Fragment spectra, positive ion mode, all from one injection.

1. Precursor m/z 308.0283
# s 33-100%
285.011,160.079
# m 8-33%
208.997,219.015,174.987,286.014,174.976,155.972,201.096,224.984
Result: No annotation. RT = 1.3 min

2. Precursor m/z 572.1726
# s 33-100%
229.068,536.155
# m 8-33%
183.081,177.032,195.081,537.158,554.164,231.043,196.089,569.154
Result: Tentative composition C26H31NNaO12+. RT = 2.2 min

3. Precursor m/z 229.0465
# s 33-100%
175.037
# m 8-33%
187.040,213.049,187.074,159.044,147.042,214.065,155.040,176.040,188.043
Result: Composition C11H10NaO4+; not identified further. Another ion of the same compound would help confirm this. RT = 2.9 min

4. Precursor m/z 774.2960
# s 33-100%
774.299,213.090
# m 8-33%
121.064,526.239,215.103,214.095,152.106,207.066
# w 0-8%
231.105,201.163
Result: Tentative composition C38H48NO16+. (p = 0.84). RT = 3.1 min.
Assigned peaks: m/z 152.106 C9H14NO+ | m/z 201.163 C15H21+ | m/z 213.090 C14H13O2+ | m/z 231.105 C17H13N+• | m/z 526.239 C26H38O11+• | m/z 774.299 C38H48NO16+ (precursor)

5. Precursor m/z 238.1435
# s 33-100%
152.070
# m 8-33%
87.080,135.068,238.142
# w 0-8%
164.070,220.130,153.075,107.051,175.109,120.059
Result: Ion C13H20NO3+, likely [M+H]+ of C13H19NO3; structure open. (p = 0.82). RT = 3.4 min.
Assigned peaks: m/z 87.080 C5H11O+ | m/z 135.068 C8H9NO+• | m/z 152.070 C8H10NO2+ | m/z 164.070 C9H10NO2+ | m/z 238.142 C13H20NO3+ (precursor)

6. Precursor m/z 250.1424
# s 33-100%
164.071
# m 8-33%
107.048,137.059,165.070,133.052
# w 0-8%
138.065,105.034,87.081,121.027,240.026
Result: Composition C14H20NO3+; not identified further. A better scan would help confirm this. (p = 0.94). RT = 3.5 min.
Assigned peaks: m/z 87.081 C5H11O+ | m/z 105.034 C7H5O+ | m/z 121.027 C7H5O2+ | m/z 137.059 C8H9O2+ | m/z 164.071 C9H10NO2+ | m/z 165.070 C13H9+

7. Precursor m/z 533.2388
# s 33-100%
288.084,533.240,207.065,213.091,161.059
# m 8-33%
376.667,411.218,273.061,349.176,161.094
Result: Tentative composition C28H37O10+. A better scan would help confirm this. RT = 3.6 min

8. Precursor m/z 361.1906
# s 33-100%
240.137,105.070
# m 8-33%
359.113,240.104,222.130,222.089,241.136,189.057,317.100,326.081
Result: Tentative composition C23H25N2O2+. (p = 0.63). RT = 4.0 min.
Assigned peaks: m/z 105.070 C8H9+ | m/z 240.137 C16H18NO+

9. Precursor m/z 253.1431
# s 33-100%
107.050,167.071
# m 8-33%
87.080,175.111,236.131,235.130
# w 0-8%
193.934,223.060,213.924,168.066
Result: Ion C14H21O4+, likely [M+H]+ of C14H20O4; structure open. (p = 0.85). RT = 4.4 min.
Assigned peaks: m/z 87.080 C5H11O+ | m/z 107.050 C7H7O+ | m/z 175.111 C12H15O+

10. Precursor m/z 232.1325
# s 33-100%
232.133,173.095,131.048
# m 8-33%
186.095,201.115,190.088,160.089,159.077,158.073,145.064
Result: Tentative composition C14H18NO2+. RT = 4.5 min

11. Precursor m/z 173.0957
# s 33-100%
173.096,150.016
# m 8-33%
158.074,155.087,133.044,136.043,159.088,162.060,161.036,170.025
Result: Tentative composition C12H13O+. RT = 4.7 min

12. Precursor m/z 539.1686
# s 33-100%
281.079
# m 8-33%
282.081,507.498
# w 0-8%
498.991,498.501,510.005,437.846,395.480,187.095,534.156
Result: Tentative composition C30H28NaO8+. A better scan would help confirm this. (p = 0.79). RT = 4.9 min.
Assigned peaks: m/z 281.079 C15H14NaO4+

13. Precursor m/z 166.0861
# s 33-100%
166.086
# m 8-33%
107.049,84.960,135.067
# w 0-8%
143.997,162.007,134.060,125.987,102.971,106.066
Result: Ion C9H12NO2+, likely [M+H]+ of C9H11NO2; structure open. RT = 5.0 min

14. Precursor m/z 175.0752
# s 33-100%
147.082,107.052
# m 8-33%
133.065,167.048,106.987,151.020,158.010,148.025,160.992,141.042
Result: Tentative composition C11H11O2+. RT = 5.0 min

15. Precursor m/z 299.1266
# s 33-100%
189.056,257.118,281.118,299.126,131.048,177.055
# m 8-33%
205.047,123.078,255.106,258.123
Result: Tentative composition C18H19O4+. A better scan would help confirm this. RT = 5.2 min

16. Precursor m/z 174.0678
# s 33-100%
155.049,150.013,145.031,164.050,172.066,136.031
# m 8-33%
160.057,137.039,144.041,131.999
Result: Not annotated. RT = 5.2 min

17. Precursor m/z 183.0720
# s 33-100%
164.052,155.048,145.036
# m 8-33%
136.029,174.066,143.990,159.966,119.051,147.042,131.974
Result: No annotation. RT = 5.2 min

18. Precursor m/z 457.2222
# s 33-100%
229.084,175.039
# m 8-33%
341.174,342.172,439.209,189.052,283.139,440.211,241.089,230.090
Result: Tentative composition C26H33O7+. A better scan would help confirm this. RT = 6.0 min

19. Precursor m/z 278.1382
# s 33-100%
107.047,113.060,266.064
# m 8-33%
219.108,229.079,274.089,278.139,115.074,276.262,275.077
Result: Tentative composition C15H20NO4+. Much of the strong signal is not assigned to this ion. RT = 6.2 min

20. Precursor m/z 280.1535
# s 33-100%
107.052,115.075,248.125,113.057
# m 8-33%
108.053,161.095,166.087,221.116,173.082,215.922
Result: Tentative composition C15H22NO4+. RT = 6.3 min

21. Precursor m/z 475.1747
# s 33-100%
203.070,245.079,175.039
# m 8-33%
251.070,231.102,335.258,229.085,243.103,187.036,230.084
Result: No annotation. RT = 6.4 min

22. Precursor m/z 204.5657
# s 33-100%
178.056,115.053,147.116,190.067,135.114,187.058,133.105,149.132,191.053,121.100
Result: Unknown. RT = 6.8 min

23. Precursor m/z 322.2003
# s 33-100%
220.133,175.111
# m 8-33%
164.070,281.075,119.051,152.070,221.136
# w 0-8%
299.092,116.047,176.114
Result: Ion C18H28NO4+, likely [M+H]+ of C18H27NO4; structure open. (p = 0.80). RT = 6.9 min.
Assigned peaks: m/z 152.070 C8H10NO2+ | m/z 164.070 C9H10NO2+ | m/z 175.111 C12H15O+ | m/z 220.133 C13H18NO2+

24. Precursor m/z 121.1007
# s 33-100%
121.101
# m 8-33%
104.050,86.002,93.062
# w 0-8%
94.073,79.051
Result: Tentative composition C9H13+. RT = 7.0 min

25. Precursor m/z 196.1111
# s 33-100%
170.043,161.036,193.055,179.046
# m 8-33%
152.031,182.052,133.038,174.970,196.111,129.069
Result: By mass alone: 129.069 C10H9+. RT = 8.2 min

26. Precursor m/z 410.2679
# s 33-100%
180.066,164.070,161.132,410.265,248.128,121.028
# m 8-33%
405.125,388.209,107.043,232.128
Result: By mass alone: 161.132 C12H17+. RT = 8.2 min

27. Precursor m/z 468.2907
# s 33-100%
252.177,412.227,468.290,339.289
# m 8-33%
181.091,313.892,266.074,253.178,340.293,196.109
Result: Neutral losses: C4H8 to 412.227. RT = 9.2 min

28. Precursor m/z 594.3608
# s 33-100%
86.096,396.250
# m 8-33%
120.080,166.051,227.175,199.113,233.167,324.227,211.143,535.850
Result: By mass alone: 86.096 C5H12N+. Commonly read as 86.096 (leucine or isoleucine immonium), though other structures fit. RT = 10.1 min

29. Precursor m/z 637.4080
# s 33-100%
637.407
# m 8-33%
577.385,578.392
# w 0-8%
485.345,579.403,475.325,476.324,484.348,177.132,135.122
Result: Tentative composition C37H58NaO7+. A better scan would help confirm this. (p = 0.74). RT = 10.5 min.
Assigned peaks: m/z 476.324 C30H45NaO3+• | m/z 577.385 C35H54NaO5+ | m/z 637.407 C37H58NaO7+ (precursor)

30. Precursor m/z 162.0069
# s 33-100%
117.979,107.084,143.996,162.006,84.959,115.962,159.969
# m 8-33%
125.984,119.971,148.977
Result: Likely inorganic or metal-containing ion. (p = 0.65). RT = 14.7 min

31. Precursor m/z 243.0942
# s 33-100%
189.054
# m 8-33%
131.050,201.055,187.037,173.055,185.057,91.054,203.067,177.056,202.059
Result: By mass alone: 173.055 C6H9N2O4+, 91.054 C7H7+. RT = 15.0 min

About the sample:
Organism or sample type: Citrus sinensis
Mass spectrometer: maXis 4G
Preparation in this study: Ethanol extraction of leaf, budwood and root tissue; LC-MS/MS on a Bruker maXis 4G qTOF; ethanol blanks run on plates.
Setting: orchard grove
Disease rating: 1.5
Health: Survivor
Strain: Parson Brown scion
Material: Roots
Genotype: rootstock Sour Orange
Extract: ethanol
Project: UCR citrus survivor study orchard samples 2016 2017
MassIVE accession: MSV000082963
